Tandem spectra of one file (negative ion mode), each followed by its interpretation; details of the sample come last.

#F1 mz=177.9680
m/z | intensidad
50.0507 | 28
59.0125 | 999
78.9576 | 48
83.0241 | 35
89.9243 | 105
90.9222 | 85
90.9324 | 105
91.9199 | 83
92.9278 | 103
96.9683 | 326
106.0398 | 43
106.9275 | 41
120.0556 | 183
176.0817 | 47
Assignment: Reads as inorganic or metal-containing ion. Confidence 0.80. The spectrum may be mixed. Retention 0.8 min. Energy setting: 24.

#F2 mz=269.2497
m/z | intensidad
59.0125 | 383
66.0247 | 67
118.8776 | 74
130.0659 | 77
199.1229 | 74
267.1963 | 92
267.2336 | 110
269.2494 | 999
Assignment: Ion formula C17H33O2-; adduct and structure open. The spectrum may be mixed. Retention 0.8 min. Energy setting: 24.

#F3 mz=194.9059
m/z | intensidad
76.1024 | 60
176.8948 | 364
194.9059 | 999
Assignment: Reads as inorganic or metal-containing ion. A better scan would help confirm this. Confidence 0.78. Retention 0.8 min. Energy setting: 24.

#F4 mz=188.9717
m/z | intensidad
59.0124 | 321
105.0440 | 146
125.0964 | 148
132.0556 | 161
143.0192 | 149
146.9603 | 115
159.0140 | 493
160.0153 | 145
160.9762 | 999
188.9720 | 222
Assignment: Precursor loses CO to 160.9762, C2H2O to 146.9603. Retention 0.8 min. Energy setting: 24.

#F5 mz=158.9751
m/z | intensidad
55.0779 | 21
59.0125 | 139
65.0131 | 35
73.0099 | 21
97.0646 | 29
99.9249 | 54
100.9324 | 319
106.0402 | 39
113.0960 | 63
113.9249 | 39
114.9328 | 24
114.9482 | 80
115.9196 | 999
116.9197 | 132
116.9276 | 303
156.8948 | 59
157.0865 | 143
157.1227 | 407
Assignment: Reads as inorganic or metal-containing ion. Confidence 0.80. Retention 0.8 min. Energy setting: 24.

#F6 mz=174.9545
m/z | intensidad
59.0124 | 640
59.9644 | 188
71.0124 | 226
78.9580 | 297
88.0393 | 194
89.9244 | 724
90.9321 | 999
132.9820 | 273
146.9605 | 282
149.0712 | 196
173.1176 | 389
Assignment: Reads as inorganic or metal-containing ion. A better scan would help confirm this. Confidence 0.78. The spectrum may be mixed. Retention 0.8 min. Energy setting: 24.

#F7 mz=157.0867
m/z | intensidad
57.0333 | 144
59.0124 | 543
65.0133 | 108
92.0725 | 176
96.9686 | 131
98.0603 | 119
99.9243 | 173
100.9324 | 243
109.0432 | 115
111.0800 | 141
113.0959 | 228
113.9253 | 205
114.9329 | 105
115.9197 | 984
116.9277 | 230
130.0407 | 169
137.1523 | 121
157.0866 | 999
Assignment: Unknown. The spectrum may be mixed. Retention 0.8 min. Energy setting: 24.

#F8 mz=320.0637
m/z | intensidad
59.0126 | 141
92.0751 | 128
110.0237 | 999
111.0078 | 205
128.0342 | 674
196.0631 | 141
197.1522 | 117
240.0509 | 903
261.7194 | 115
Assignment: Best ion formula, uncertain: C11H14NO10-. This ion alone may not settle the call. Retention 0.8 min. Energy setting: 24.

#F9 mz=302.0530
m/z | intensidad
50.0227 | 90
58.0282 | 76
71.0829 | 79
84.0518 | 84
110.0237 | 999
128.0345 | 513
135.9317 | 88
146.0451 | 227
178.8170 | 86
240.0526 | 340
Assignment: Ion formula C11H12NO9-; adduct and structure open. A better scan would help confirm this. Retention 0.8 min. Energy setting: 24.

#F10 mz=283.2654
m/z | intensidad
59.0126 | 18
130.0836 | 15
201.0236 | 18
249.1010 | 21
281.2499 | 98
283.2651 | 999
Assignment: C18H35O2-; most likely C18H36O2 as [M-H]-. No structure assigned. Retention 0.9 min. Energy setting: 24.

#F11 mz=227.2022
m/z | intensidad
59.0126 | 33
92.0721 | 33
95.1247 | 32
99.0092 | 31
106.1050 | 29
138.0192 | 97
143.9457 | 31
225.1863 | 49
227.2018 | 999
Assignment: Best ion formula, uncertain: C14H27O2-. A better scan would help confirm this. Retention 0.9 min. Energy setting: 24.

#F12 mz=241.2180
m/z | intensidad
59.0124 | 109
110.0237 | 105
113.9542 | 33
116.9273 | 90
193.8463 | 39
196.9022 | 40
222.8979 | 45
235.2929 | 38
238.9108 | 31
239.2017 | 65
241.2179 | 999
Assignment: Best ion formula, uncertain: C15H29O2-. A better scan would help confirm this. Retention 0.9 min. Energy setting: 24.

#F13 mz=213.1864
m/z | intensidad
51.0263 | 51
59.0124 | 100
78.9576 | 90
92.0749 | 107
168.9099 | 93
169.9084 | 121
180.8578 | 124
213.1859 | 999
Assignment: Best ion formula, uncertain: C13H25O2-. Retention 0.9 min. Energy setting: 24.

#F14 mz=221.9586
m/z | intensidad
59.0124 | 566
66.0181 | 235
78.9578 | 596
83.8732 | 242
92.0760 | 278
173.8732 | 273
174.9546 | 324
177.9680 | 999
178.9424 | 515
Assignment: Reads as inorganic or metal-containing ion. Confidence 0.80. The spectrum may be mixed. Retention 1.0 min. Energy setting: 24.

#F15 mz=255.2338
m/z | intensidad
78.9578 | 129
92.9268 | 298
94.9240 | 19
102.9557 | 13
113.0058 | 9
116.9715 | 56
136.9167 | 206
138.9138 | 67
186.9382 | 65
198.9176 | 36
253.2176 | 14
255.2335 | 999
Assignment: Best ion formula, uncertain: C16H31O2-. A better scan would help confirm this. Retention 1.0 min. Energy setting: 24.

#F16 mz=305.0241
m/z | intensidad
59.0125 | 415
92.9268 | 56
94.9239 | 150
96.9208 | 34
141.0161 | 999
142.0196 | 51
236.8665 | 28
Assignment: Probably not a sample metabolite as such: salt cluster ion, C8H12O8Na3-. A better scan would help confirm this. Confidence 0.95. Retention 1.0 min. Energy setting: 24.

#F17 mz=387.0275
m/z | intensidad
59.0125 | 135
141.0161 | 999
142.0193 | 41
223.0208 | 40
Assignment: Probably not a sample metabolite as such: salt cluster ion, C10H15O10Na4-. Confidence 0.89. Retention 1.3 min. Energy setting: 24.

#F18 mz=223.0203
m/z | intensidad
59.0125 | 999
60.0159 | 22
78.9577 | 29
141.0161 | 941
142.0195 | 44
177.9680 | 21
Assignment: Probably not a sample metabolite as such: salt cluster ion, C6H9O6Na2-. Confidence 0.97. Retention 1.3 min. Energy setting: 24.

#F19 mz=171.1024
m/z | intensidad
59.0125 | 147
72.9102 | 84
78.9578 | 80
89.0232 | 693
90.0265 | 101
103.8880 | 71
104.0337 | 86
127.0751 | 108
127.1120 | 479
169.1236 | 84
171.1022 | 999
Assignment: Precursor loses CO2 to 127.1120. The spectrum may be mixed. Retention 1.3 min. Energy setting: 24.

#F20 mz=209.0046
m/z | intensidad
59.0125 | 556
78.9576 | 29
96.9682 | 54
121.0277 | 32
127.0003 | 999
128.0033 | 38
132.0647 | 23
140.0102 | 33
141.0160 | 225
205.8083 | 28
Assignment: Probably not a sample metabolite as such: salt cluster ion, C5H7O6Na2-. Confidence 0.97. Retention 1.3 min. Energy setting: 24.

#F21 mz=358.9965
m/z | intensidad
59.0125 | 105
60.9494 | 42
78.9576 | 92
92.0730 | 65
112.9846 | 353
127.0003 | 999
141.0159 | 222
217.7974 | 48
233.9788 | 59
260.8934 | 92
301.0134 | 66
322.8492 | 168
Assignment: Probably not a sample metabolite as such: salt cluster ion, C8H9O8F3Na3-. Confidence 0.96. Retention 1.3 min. Energy setting: 24.

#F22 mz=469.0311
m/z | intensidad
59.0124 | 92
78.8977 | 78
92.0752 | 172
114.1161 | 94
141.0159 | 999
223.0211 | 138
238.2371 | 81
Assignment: Probably not a sample metabolite as such: salt cluster ion, C12H18O12Na5-. Confidence 0.92. Retention 1.3 min. Energy setting: 24.

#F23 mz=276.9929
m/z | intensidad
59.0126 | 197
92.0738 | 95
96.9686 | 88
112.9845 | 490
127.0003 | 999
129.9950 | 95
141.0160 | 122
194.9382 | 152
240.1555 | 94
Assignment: Probably not a sample metabolite as such: magnesium adduct ion, MgC15H6O2Cl-. Confidence 0.59. Retention 1.3 min. Energy setting: 24.

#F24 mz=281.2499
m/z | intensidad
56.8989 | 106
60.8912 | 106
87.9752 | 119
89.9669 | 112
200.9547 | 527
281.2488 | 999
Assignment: Best ion formula, uncertain: C18H33O2-. Retention 1.4 min. Energy setting: 24.

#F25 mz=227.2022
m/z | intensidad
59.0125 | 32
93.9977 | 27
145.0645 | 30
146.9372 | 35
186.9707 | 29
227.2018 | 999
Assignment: Ion formula C14H27O2-; adduct and structure open. A better scan would help confirm this. Retention 1.4 min. Energy setting: 24.

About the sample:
Organism: Homo sapiens
MS platform: Thermo Q Exactive Orbitrap
Run details: strain: mobilized peripheral blood CD34+ cells; material: cultured cells; chromatography: Reversed phase; ACQUITY UPLC HSS T3 (150 x 2.1mm,1.8um); group: mPB-CD34+
Study: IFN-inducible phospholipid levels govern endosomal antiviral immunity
